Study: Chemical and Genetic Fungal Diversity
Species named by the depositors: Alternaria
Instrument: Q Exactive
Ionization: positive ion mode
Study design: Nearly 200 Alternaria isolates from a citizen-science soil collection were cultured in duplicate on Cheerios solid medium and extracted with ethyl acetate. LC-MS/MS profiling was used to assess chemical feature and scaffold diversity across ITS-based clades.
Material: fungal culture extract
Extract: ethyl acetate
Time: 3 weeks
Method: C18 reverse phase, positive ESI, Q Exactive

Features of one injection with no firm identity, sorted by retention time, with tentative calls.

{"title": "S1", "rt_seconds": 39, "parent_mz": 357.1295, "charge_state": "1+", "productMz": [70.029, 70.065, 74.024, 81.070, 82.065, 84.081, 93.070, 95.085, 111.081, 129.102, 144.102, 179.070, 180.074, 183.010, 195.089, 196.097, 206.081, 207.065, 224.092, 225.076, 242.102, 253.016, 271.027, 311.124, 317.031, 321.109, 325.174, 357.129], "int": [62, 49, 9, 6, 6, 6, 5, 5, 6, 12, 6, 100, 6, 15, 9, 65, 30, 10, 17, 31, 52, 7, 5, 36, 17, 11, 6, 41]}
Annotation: Best ion formula, uncertain: C15H21N2O8+.
Peak assignments: 357.129 C15H21N2O8+ (precursor) | 321.109 C15H17N2O6+ loss of 2 H2O | 311.124 C14H19N2O6+ loss of CH2O2 | 242.102 C11H16NO5+ | 225.076 C11H13O5+ | 224.092 C11H14NO4+ | 207.065 C11H11O4+ | 206.081 C11H12NO3+ | 196.097 C10H14NO3+ | 179.070 C10H11O3+ | 144.102 C7H14NO2+ | 129.102 C6H13N2O+ | 111.081 C7H11O+ | 95.085 C7H11+ | 93.070 C7H9+ | 84.081 C5H10N+ | 82.065 C5H8N+ | 81.070 C6H9+ | 74.024 C2H4NO2+ | 70.065 C4H8N+ | 70.029 C3H4NO+

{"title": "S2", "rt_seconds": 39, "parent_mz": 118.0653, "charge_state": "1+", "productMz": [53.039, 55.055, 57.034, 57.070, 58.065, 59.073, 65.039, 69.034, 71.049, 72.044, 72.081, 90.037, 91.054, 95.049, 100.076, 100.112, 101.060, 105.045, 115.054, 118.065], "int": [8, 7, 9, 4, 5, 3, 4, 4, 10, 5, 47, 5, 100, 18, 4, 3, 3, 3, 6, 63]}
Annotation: Best ion formula, uncertain: C8H8N+. Likely class: Benzene and substituted derivatives.
Peak assignments: 118.065 C8H8N+ (precursor) | 91.054 C7H7+ loss of HCN | 53.039 C4H5+ loss of C4H3N

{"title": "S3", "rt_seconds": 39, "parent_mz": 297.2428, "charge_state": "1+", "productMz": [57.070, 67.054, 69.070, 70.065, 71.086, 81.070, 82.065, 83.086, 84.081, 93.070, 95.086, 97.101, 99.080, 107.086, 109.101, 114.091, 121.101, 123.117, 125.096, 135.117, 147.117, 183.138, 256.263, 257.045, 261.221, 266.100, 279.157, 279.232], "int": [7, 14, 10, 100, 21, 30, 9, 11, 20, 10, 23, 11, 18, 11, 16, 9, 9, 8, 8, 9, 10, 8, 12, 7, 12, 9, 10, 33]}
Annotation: Mass differences fit H2O to 279.232, 2 H2O to 261.221. By mass alone: 135.117 C10H15+, 125.096 C8H13O+, 123.117 C9H15+, 121.101 C9H13+, 109.101 C8H13+, 107.086 C8H11+, 99.080 C6H11O+, 97.101 C7H13+, 95.086 C7H11+, 93.070 C7H9+, 84.081 C5H10N+, 83.086 C6H11+, 82.065 C5H8N+, 81.070 C6H9+, 71.086 C5H11+, 70.065 C4H8N+, 69.070 C5H9+, 67.054 C5H7+, 57.070 C4H9+. Formula: undetermined. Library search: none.

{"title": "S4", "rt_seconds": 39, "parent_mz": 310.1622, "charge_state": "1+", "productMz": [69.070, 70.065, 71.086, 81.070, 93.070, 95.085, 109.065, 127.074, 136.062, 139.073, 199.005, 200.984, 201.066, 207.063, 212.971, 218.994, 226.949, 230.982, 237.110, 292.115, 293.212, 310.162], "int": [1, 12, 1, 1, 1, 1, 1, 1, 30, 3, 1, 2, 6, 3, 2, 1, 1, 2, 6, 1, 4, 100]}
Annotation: By mass alone: 136.062 C5H6N5+, 70.065 C4H8N+. Formula: undetermined. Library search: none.

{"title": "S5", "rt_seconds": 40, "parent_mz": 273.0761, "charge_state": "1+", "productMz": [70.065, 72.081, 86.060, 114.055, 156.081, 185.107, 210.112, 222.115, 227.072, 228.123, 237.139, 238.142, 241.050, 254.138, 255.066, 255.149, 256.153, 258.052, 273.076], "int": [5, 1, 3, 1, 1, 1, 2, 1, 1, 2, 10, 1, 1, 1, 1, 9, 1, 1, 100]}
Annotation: By mass alone: 114.055 C5H8NO2+, 86.060 C4H8NO+, 72.081 C4H10N+, 70.065 C4H8N+. Formula: undetermined. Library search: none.

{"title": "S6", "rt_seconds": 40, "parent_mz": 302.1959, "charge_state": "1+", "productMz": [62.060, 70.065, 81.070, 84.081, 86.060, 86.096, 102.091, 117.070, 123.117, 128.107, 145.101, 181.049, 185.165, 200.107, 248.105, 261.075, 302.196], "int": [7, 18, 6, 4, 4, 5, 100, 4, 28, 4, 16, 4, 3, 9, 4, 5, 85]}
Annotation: [M+H]+ of C15H27NO5; best candidate, uncertain: CC1(C)CC(OC(=O)CCC(=O)O)CC(C)(C)N1CCO.
Peak assignments: 302.196 C15H28NO5+ (precursor) | 200.107 C13H14NO+ | 145.101 C11H13+ | 123.117 C9H15+ | 102.091 C5H12NO+ | 86.096 C5H12N+ | 81.070 C6H9+ | 70.065 C4H8N+ | 62.060 C2H8NO+
Chance of each structure for C15H27NO5 [M+H]+: CC1(C)CC(OC(=O)CCC(=O)O)CC(C)(C)N1CCO: 0.59 | CC1(C)CC(O)CC(C)(C)N1CCOC(=O)CCC(=O)O: 0.05 | CCON1C(C)(C)CC(OC(=O)CCC(=O)O)CC1(C)C: 0.04 | CC(O)N1C(C)(C)CC(OC(=O)CCC(=O)O)CC1(C)C: 0.03 | other: 0.29

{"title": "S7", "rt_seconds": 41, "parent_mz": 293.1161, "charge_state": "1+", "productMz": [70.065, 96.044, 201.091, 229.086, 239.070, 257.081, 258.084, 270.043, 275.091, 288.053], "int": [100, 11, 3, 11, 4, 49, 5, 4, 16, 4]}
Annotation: By mass alone: 96.044 C5H6NO+, 70.065 C4H8N+. Formula: undetermined. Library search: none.

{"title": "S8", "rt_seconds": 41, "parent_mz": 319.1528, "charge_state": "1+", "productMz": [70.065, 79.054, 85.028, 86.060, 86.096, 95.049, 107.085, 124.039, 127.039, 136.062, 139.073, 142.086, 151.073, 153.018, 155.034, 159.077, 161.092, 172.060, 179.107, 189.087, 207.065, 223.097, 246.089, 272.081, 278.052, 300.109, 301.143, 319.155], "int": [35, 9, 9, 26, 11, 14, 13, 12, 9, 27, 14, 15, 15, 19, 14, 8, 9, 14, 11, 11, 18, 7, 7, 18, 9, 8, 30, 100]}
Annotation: Mass differences fit H2O to 301.143. By mass alone: 161.092 C6H13N2O3+, 159.077 C6H11N2O3+, 155.034 C7H7O4+, 142.086 C7H12NO2+, 136.062 C5H6N5+, 127.039 C6H7O3+, 124.039 C6H6NO2+, 107.085 C8H11+, 95.049 C6H7O+, 86.096 C5H12N+, 86.060 C4H8NO+, 85.028 C4H5O2+, 79.054 C6H7+, 70.065 C4H8N+. Formula: undetermined. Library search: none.

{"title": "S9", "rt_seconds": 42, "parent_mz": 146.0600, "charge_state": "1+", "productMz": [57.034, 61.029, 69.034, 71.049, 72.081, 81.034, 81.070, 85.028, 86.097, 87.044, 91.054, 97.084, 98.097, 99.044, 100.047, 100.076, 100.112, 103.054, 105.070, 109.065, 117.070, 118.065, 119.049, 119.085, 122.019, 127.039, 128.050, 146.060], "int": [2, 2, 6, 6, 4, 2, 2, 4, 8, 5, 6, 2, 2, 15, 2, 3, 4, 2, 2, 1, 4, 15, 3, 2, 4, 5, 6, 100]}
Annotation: Composition C9H8NO+; not identified further.

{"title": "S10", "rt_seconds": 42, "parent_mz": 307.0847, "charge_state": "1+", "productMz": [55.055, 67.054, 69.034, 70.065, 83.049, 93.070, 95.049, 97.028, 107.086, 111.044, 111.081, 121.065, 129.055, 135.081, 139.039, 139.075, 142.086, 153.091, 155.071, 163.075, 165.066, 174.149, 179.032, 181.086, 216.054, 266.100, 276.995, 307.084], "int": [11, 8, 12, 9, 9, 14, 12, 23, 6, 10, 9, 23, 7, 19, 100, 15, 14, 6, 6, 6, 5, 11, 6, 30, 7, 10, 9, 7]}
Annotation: By mass alone: 155.071 C8H11O3+, 142.086 C7H12NO2+, 139.039 C7H7O3+, 135.081 C9H11O+, 129.055 C6H9O3+, 121.065 C8H9O+, 111.081 C7H11O+, 111.044 C6H7O2+, 107.086 C8H11+, 97.028 C5H5O2+, 95.049 C6H7O+, 93.070 C7H9+, 83.049 C5H7O+, 70.065 C4H8N+, 69.034 C4H5O+, 67.054 C5H7+, 55.055 C4H7+. Candidate ion formulas, none certain: C15H16ClN2O3+ (84% of fragment height). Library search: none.

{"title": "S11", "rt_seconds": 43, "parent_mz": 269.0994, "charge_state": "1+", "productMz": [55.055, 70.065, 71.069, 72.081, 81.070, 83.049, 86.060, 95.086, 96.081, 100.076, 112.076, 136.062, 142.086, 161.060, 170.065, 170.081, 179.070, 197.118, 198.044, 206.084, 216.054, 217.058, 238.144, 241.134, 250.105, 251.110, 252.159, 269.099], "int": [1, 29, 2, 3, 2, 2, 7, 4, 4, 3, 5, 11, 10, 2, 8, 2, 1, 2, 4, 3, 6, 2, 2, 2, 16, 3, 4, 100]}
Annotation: By mass alone: 136.062 C5H6N5+, 112.076 C6H10NO+, 100.076 C5H10NO+, 96.081 C6H10N+, 95.086 C7H11+, 86.060 C4H8NO+, 83.049 C5H7O+, 81.070 C6H9+, 72.081 C4H10N+, 70.065 C4H8N+, 55.055 C4H7+. Formula: undetermined. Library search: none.

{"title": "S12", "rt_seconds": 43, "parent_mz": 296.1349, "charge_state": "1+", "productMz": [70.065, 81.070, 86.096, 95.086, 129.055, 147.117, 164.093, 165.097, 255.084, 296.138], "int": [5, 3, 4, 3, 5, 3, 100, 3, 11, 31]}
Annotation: Likely formula C12H17N5O4 ([M+H]+, ion C12H18N5O4+).
Peak assignments: 296.138 C12H18N5O4+ (precursor) | 164.093 C7H10N5+ | 129.055 C6H9O3+ | 86.096 C5H12N+ | 70.065 C4H8N+
Chance of each structure for C12H17N5O4 [M+H]+: N6,N6-Dimethyladenosine, CN(C)c1ncnc2c1ncn2C1OC(CO)C(O)C1O: 0.15 | CNc1nc(C)nc2c1ncn2C1OC(CO)C(O)C1O: 0.03 | other: 0.82

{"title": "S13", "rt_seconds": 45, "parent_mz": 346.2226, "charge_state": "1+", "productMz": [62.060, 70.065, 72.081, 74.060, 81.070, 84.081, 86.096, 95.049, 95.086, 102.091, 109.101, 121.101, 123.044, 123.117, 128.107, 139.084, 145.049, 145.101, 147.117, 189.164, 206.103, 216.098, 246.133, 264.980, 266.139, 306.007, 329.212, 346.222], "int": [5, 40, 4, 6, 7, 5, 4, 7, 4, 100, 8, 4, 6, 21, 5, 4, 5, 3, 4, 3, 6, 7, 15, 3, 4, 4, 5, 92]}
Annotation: Best ion formula, uncertain: C17H32NO6+.
Peak assignments: 346.222 C17H32NO6+ (precursor) | 246.133 C11H20NO5+ | 206.103 C8H16NO5+ | 147.117 C11H15+ | 145.049 C6H9O4+ | 128.107 C7H14NO+ | 123.117 C9H15+ | 123.044 C7H7O2+ | 109.101 C8H13+ | 102.091 C5H12NO+ | 95.049 C6H7O+ | 86.096 C5H12N+ | 84.081 C5H10N+ | 81.070 C6H9+ | 74.060 C3H8NO+ | 70.065 C4H8N+ | 62.060 C2H8NO+
Chance of each structure for C17H31NO6 [M+H]+: COC(=O)CC(OCCN1C(C)(C)CC(O)CC1(C)C)C(=O)OC: 0.09 | COC(=O)CCC(=O)OCC1C(O)CC(C)(C)N(CCO)C1(C)C: 0.04 | other: 0.87

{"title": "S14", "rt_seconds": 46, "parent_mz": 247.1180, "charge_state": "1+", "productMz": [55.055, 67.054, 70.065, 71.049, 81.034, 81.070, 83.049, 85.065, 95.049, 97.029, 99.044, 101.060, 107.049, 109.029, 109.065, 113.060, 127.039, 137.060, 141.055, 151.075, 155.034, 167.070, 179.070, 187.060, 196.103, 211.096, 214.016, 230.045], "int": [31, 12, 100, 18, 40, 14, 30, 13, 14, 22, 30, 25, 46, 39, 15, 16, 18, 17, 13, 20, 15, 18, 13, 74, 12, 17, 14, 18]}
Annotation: Mass differences fit 2 H2O to 211.096, C6H10O4 to 101.060, C6H10O5 to 85.065, C6H12O6 to 67.054. By mass alone: 141.055 C7H9O3+, 127.039 C6H7O3+, 113.060 C6H9O2+, 109.065 C7H9O+, 101.060 C5H9O2+, 99.044 C5H7O2+, 97.029 C5H5O2+, 95.049 C6H7O+, 85.065 C5H9O+, 83.049 C5H7O+, 81.070 C6H9+, 81.034 C5H5O+, 71.049 C4H7O+, 70.065 C4H8N+, 67.054 C5H7+, 55.055 C4H7+. Formula: undetermined. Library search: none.

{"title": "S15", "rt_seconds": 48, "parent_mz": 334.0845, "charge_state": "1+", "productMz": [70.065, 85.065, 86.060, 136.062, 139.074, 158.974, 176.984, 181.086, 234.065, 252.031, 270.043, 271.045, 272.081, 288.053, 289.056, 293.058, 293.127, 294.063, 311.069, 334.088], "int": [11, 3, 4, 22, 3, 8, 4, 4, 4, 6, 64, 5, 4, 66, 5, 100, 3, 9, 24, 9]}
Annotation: By mass alone: 70.065 C4H8N+. Formula: undetermined. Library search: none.

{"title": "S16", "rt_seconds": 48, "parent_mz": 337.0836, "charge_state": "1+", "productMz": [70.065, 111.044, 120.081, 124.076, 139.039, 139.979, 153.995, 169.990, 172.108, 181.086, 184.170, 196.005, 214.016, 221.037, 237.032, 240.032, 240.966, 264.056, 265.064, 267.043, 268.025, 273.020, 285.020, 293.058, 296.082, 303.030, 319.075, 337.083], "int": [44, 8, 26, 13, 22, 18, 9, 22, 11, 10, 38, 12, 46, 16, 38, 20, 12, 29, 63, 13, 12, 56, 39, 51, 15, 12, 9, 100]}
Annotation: By mass alone: 139.039 C7H7O3+, 124.076 C7H10NO+, 120.081 C8H10N+, 111.044 C6H7O2+, 70.065 C4H8N+. Formula: undetermined. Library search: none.

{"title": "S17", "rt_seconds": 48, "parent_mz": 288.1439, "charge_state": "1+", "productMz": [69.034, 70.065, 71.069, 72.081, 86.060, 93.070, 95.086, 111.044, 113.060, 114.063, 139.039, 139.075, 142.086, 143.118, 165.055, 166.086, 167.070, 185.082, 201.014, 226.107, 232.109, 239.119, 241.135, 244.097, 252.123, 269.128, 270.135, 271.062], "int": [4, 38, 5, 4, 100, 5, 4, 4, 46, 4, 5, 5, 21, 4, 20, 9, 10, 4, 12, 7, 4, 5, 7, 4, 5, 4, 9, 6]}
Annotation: Best ion formula, uncertain: C13H22NO6+.
Peak assignments: 252.123 C13H18NO4+ loss of 2 H2O | 226.107 C11H16NO4+ loss of C2H6O2 | 185.082 C9H13O4+ | 167.070 C9H11O3+ | 166.086 C9H12NO2+ | 142.086 C7H12NO2+ | 139.075 C8H11O2+ | 139.039 C7H7O3+ | 113.060 C6H9O2+ | 111.044 C6H7O2+ | 95.086 C7H11+ | 93.070 C7H9+ | 86.060 C4H8NO+ | 70.065 C4H8N+ | 69.034 C4H5O+

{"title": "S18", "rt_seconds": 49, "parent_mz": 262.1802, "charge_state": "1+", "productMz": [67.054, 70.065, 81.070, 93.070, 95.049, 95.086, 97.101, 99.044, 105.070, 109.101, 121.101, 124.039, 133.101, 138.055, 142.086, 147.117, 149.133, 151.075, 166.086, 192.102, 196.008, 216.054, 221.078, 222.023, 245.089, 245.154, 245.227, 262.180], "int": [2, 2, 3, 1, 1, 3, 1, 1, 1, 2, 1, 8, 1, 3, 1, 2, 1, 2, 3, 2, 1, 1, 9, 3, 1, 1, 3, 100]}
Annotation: Composition C16H24NO2+; not identified further.
Peak assignments: 262.180 C16H24NO2+ (precursor) | 245.154 C16H21O2+ loss of NH3 | 192.102 C11H14NO2+ loss of C5H10 | 166.086 C9H12NO2+ loss of C7H12 | 151.075 C9H11O2+ | 149.133 C11H17+ | 147.117 C11H15+ | 142.086 C7H12NO2+ | 138.055 C7H8NO2+ | 133.101 C10H13+ | 124.039 C6H6NO2+ | 121.101 C9H13+ | 109.101 C8H13+ | 105.070 C8H9+ | 99.044 C5H7O2+ | 97.101 C7H13+ | 95.086 C7H11+ | 95.049 C6H7O+ | 93.070 C7H9+ | 81.070 C6H9+ | 70.065 C4H8N+ | 67.054 C5H7+

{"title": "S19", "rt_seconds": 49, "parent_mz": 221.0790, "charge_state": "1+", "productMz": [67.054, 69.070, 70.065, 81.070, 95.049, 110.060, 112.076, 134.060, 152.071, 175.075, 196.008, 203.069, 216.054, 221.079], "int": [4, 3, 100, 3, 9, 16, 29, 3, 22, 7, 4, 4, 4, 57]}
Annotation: By mass alone: 152.071 C8H10NO2+, 112.076 C6H10NO+, 110.060 C6H8NO+, 95.049 C6H7O+, 70.065 C4H8N+. Formula: undetermined. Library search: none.
